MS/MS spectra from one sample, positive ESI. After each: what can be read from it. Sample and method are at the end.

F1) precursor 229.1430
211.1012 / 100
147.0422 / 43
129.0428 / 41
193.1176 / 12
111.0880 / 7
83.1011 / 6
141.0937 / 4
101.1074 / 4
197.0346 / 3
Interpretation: Best ion formula, uncertain: C12H21O4+. A better scan would help confirm this. Much of the strong signal is not assigned to this ion. Retention 476 s.

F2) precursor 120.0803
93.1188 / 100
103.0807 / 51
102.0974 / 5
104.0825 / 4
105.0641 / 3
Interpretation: Best ion formula, uncertain: C8H10N+. A better scan would help confirm this. Much of the strong signal is not assigned to this ion. Retention 488 s.

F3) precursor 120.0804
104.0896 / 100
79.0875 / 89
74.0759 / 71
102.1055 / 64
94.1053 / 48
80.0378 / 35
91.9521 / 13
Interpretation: Best ion formula, uncertain: C8H10N+. A better scan would help confirm this. Much of the strong signal is not assigned to this ion. Retention 482 s.

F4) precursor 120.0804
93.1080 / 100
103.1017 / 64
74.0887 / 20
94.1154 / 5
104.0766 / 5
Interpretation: Best ion formula, uncertain: C8H10N+. A better scan would help confirm this. Much of the strong signal is not assigned to this ion. Retention 468 s.

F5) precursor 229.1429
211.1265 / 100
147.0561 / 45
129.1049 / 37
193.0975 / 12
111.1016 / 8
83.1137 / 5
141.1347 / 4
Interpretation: Best ion formula, uncertain: C12H21O4+. A better scan would help confirm this. Much of the strong signal is not assigned to this ion. Retention 468 s.

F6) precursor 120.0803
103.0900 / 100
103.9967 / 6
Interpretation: Best ion formula, uncertain: C8H10N+. A better scan would help confirm this. Much of the strong signal is not assigned to this ion. Retention 483 s.

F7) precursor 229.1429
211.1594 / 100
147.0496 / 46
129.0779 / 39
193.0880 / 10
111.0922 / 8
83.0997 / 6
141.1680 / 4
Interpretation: Composition C12H21O4+; not identified further. A better scan would help confirm this. Much of the strong signal is not assigned to this ion. Retention 466 s.

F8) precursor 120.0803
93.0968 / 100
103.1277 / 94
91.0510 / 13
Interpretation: Composition C8H10N+; not identified further. A better scan would help confirm this. Much of the strong signal is not assigned to this ion. Retention 485 s.

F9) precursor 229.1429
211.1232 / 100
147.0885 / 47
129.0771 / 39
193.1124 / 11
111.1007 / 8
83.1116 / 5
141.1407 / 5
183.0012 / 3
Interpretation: Best ion formula, uncertain: C12H21O4+. A better scan would help confirm this. Much of the strong signal is not assigned to this ion. Retention 472 s.

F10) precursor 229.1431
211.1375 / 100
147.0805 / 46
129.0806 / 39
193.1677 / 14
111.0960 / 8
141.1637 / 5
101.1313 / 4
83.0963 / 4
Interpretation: Best ion formula, uncertain: C12H21O4+. A better scan would help confirm this. Much of the strong signal is not assigned to this ion. Retention 473 s.

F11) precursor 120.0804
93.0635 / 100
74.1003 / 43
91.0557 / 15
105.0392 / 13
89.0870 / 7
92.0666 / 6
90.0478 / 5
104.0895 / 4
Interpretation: Best ion formula, uncertain: C8H10N+. A better scan would help confirm this. Much of the strong signal is not assigned to this ion. Retention 466 s.

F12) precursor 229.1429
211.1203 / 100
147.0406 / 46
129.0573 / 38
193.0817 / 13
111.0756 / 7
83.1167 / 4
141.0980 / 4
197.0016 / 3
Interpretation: Best ion formula, uncertain: C12H21O4+. A better scan would help confirm this. Much of the strong signal is not assigned to this ion. Retention 469 s.

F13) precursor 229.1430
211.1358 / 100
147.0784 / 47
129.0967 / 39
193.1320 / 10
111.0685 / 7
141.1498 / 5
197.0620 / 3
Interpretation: Best ion formula, uncertain: C12H21O4+. A better scan would help confirm this. Retention 470 s.

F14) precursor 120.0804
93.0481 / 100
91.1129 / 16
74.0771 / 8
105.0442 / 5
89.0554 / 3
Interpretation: Best ion formula, uncertain: C8H10N+. A better scan would help confirm this. Much of the strong signal is not assigned to this ion. Retention 471 s.

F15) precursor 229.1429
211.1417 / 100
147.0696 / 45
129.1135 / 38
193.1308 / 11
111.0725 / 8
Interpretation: Best ion formula, uncertain: C12H21O4+. A better scan would help confirm this. Much of the strong signal is not assigned to this ion. Retention 475 s.

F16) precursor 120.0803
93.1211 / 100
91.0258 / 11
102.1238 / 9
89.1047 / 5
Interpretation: Best ion formula, uncertain: C8H10N+. A better scan would help confirm this. Much of the strong signal is not assigned to this ion. Retention 472 s.

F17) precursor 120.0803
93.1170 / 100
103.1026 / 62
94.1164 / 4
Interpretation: Best ion formula, uncertain: C8H10N+. A better scan would help confirm this. Much of the strong signal is not assigned to this ion. Retention 481 s.

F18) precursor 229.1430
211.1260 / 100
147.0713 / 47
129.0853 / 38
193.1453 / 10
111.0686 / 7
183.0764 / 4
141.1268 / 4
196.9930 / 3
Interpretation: Best ion formula, uncertain: C12H21O4+. A better scan would help confirm this. Much of the strong signal is not assigned to this ion. Retention 474 s.

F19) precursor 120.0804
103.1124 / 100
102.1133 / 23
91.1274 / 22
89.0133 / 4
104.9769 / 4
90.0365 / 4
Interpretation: Best ion formula, uncertain: C8H10N+. A better scan would help confirm this. Much of the strong signal is not assigned to this ion. Retention 469 s.

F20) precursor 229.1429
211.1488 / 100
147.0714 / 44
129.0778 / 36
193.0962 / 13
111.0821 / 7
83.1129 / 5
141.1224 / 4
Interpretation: Best ion formula, uncertain: C12H21O4+. A better scan would help confirm this. Much of the strong signal is not assigned to this ion. Retention 488 s.

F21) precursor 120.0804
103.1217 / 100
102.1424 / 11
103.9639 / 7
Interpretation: Best ion formula, uncertain: C8H10N+. A better scan would help confirm this. Much of the strong signal is not assigned to this ion. Retention 470 s.

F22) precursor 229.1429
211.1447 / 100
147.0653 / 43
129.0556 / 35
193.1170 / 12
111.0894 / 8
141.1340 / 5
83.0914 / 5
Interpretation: Best ion formula, uncertain: C12H21O4+. A better scan would help confirm this. Much of the strong signal is not assigned to this ion. Retention 467 s.

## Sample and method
Source: Homo sapiens
Mass spectrometer: LTQ Orbitrap Velos (Thermo Scientific)
Study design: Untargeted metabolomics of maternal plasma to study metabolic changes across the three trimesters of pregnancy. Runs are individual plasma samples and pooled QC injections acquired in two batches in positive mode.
Sample: material: maternal plasma
Title: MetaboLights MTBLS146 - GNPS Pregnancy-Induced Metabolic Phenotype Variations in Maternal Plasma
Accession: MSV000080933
